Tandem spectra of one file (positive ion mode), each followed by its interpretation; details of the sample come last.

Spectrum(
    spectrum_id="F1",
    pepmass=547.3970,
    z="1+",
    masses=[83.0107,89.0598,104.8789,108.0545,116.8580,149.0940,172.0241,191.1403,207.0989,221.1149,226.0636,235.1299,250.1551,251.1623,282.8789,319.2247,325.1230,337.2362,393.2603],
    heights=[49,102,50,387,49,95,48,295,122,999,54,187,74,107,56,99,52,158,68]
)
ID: Best ion formula, uncertain: C31H56NaO6+. Another ion of the same compound would help confirm this. It comes off at 7.0 min.

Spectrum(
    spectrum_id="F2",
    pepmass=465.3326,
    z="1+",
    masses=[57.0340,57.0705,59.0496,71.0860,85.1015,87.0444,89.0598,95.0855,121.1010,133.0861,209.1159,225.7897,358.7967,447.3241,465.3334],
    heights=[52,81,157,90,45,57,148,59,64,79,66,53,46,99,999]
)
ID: Best ion formula, uncertain: C29H46NaO3+. Another ion of the same compound would help confirm this. It comes off at 6.9 min.

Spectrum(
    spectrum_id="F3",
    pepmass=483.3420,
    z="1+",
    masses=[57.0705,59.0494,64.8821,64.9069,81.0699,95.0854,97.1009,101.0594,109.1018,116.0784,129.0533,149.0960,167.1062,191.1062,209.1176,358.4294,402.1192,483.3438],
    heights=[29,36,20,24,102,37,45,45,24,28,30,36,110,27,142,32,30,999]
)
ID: Fragments with one fitting formula: 101.0594 C5H9O2+, 97.1009 C7H13+, 81.0699 C6H9+. Formula candidates: C26H47N2O6+ (67% of fragment height). It comes off at 7.0 min.

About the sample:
Source: Homo sapiens
Mass spectrometer: Q Exactive
Extract: ethanol-water (1:1)
Clinical group: Staphylococcus aureus device infection
Time: day 11
Treatment: bacteriophage therapy with antibiotics
Material: skin swab
Method: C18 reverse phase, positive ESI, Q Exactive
Title: Bacteriophage
Accession: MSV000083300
